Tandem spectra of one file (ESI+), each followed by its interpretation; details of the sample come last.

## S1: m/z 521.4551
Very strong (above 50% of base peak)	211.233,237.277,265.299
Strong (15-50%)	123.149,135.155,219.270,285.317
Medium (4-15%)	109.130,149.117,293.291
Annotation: Composition C33H61O4+; not identified further. A better scan would help confirm this. RT = 4192 s

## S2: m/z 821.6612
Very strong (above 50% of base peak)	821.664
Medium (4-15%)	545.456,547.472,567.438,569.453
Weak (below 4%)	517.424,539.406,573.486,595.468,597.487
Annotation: Ion formula probably C51H90NaO6+. RT = 4122 s.
Fragment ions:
539.406: C33H56NaO4+
595.468: C37H64NaO4+
821.664: precursor

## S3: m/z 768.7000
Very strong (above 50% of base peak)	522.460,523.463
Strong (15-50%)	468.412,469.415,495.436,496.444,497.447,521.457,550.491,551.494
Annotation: Ion formula probably C47H92NO6+. What was isolated is the M+2 isotope of that ion. RT = 4128 s

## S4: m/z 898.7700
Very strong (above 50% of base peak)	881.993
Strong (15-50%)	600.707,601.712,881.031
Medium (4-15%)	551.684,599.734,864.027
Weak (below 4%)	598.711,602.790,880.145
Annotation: Ion formula probably C57H102NO6+. What was isolated is the M+2 isotope of that ion. RT = 4177 s

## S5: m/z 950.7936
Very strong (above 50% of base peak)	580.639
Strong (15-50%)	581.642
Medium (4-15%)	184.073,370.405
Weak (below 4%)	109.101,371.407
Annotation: Ion formula probably C57H108NO9+. A better scan would help confirm this. RT = 4181 s.
Fragment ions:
184.073: C9H12O4+•
370.405: C24H52NO+
580.639: C39H82NO+

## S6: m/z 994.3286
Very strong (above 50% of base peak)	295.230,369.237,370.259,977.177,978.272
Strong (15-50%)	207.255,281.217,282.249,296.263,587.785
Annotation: Reads as siloxane background ion. A better scan would help confirm this. RT = 4107 s

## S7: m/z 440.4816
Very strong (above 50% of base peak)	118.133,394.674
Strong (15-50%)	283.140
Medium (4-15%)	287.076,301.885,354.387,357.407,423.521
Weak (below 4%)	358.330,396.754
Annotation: Composition C29H62NO+; not identified further. A better scan would help confirm this. Some main peaks are unassigned, so the spectrum may be mixed. RT = 4190 s

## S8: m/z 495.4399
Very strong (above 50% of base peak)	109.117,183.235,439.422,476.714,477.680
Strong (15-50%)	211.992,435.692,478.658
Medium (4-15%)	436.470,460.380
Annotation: Composition C31H59O4+; not identified further. A better scan would help confirm this. RT = 4127 s

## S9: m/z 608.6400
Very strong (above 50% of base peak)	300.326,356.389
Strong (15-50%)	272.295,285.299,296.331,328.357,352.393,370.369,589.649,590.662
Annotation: Reads as inorganic or metal-containing ion. A better scan would help confirm this. RT = 4155 s

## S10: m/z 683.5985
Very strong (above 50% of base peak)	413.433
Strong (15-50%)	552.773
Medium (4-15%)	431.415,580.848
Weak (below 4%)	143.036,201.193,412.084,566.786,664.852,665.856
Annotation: [M+H]+ of C42H82O4S; a weak lead is octadecyl 3-(3-octadecoxy-3-oxopropyl)sulfanylpropanoate, CCCCCCCCCCCCCCCCCCOC(=O)CCSCCC(=O)OCCCCCCCCCCCCCCCCCC or something close to it. A better scan would help confirm this. RT = 4184 s.
Structure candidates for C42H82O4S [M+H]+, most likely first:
0.50 octadecyl 3-(3-octadecoxy-3-oxopropyl)sulfanylpropanoate, CCCCCCCCCCCCCCCCCCOC(=O)CCSCCC(=O)OCCCCCCCCCCCCCCCCCC
0.50 something else
Fragment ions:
413.433: C27H57O2+

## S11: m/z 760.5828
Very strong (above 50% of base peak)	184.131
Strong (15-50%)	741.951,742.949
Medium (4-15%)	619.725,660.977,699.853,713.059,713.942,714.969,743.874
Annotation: Ion formula probably C42H83NO8P+. RT = 4110 s

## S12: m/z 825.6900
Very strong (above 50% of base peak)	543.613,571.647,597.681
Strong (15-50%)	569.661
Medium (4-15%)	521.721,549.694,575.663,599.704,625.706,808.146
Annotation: Composition C51H94NaO6+; not identified further. A better scan would help confirm this. RT = 4196 s

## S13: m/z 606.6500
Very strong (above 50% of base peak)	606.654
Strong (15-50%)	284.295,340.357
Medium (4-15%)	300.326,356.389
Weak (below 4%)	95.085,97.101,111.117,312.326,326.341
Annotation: Ion formula probably C41H84NO+. RT = 4148 s.
Structure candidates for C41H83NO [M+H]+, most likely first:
0.07 CCCCCCCCCCCCCCCCCCCCCC(=O)NCCCCCCCCCCCCCCCCCCC (in silico)
0.05 CCCCCCCCCCCCCCCCCCCCCCCNC(=O)CCCCCCCCCCCCCCCCC (in silico)
0.88 something else
Fragment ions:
284.295: C18H38NO+
300.326: C19H42NO+
312.326: C20H42NO+
340.357: C22H46NO+
356.389: C23H50NO+
606.654: precursor

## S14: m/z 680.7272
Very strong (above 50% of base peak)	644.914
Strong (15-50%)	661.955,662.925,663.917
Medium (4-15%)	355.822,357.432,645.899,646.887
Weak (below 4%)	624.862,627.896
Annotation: Reads as inorganic or metal-containing ion. A better scan would help confirm this. RT = 4148 s

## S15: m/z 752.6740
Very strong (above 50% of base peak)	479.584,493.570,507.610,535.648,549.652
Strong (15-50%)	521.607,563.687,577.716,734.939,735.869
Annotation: Ion formula probably C46H90NO6+. RT = 4104 s

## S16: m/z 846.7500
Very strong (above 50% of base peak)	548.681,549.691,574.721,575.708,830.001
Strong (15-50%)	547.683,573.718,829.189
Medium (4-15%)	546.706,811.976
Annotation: Composition C53H100NO6+; not identified further. A better scan would help confirm this. RT = 4152 s

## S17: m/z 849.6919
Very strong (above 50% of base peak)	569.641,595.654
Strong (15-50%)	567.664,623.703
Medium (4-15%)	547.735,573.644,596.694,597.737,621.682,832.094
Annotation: Ion formula probably C53H94NaO6+. A better scan would help confirm this. RT = 4162 s

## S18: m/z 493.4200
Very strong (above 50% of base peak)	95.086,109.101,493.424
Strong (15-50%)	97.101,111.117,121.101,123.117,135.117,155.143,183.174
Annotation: By mass alone: 135.117 C10H15+, 123.117 C9H15+, 121.101 C9H13+, 111.117 C8H15+, 109.101 C8H13+, 97.101 C7H13+, 95.086 C7H11+. RT = 4137 s

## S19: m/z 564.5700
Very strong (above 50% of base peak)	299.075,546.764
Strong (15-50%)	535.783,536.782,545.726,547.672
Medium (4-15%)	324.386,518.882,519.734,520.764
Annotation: Composition C37H74NO2+; not identified further. A better scan would help confirm this. RT = 4135 s

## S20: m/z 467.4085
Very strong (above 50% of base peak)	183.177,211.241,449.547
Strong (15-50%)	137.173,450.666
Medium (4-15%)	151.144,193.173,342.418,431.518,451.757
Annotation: Ion formula probably C29H55O4+. May be an in-source fragment. Some main peaks are unassigned, so the spectrum may be mixed. RT = 4134 s

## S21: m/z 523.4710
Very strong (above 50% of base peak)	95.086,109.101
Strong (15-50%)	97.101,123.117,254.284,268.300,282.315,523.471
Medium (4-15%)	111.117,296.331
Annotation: Ion formula probably C33H63O4+. RT = 4184 s.
Fragment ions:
95.086: C7H11+
97.101: C7H13+
109.101: C8H13+
111.117: C8H15+
123.117: C9H15+
523.471: precursor

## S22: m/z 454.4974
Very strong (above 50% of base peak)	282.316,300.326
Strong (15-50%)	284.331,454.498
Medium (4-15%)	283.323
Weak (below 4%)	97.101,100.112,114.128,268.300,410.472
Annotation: Likely formula C30H64NO ([M]+, ion C30H64NO+). RT = 4140 s.
Fragment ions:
282.316: C19H40N+ loss of C11H24O
284.331: C19H42N+ loss of C11H22O
300.326: C19H42NO+ loss of C11H22
454.498: precursor

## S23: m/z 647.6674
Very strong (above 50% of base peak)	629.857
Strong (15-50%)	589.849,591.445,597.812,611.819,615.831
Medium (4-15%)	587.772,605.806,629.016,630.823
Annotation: Ion formula probably C44H87O2+. A better scan would help confirm this. RT = 4123 s

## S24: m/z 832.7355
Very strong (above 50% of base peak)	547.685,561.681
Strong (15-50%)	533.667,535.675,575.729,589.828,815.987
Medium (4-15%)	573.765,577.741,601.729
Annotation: Composition C52H98NO6+; not identified further. A better scan would help confirm this. RT = 4174 s

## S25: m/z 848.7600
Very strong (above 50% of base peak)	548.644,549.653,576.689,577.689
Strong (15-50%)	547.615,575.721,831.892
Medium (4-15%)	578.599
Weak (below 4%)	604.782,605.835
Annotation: Ion formula probably C53H100NO6+. What was isolated is the M+2 isotope of that ion. RT = 4192 s

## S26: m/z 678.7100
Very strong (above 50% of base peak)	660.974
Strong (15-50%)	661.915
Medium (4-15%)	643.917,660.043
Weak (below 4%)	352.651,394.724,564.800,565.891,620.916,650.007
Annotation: Ion formula probably C45H92NO2+. A better scan would help confirm this. RT = 4158 s

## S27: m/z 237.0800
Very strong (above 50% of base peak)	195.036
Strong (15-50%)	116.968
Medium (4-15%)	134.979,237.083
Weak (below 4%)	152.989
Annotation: Likely calcium adduct ion: CaC8H21O3S+. RT = 4104 s

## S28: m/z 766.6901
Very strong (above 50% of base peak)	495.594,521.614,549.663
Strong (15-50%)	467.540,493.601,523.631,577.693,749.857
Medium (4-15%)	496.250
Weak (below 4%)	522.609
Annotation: Composition C47H92NO6+; not identified further. A better scan would help confirm this. RT = 4136 s

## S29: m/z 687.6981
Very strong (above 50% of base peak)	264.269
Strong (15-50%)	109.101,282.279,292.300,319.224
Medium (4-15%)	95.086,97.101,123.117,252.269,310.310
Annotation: By mass alone: 123.117 C9H15+, 109.101 C8H13+, 97.101 C7H13+, 95.086 C7H11+. RT = 4124 s

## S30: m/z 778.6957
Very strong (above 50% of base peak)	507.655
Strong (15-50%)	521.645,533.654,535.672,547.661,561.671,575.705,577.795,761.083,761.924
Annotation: Ion formula probably C48H92NO6+. A better scan would help confirm this. RT = 4107 s

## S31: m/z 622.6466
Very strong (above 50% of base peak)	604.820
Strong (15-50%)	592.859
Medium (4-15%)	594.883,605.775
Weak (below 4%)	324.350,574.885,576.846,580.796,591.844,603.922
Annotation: Ion formula probably C41H84NO2+. A better scan would help confirm this. RT = 4143 s

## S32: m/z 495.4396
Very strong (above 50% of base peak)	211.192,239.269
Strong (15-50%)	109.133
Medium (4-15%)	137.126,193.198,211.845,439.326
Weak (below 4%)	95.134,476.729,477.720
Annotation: Composition C31H59O4+; not identified further. A better scan would help confirm this. Some main peaks are unassigned, so the spectrum may be mixed. RT = 4189 s

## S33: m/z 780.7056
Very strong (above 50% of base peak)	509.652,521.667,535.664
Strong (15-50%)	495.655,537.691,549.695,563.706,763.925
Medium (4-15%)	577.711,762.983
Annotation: Composition C48H94NO6+; not identified further. A better scan would help confirm this. RT = 4156 s

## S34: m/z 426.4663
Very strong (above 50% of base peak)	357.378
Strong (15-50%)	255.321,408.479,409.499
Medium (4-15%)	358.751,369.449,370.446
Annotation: Ion formula probably C28H60NO+. Some main peaks are unassigned, so the spectrum may be mixed. RT = 4103 s

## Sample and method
Species: Homo sapiens
Mass spectrometer: LTQ Orbitrap Velos
Material: primary human airway epithelial cells
Time: 48 h
Treatment: icMERS-CoV infection
Method: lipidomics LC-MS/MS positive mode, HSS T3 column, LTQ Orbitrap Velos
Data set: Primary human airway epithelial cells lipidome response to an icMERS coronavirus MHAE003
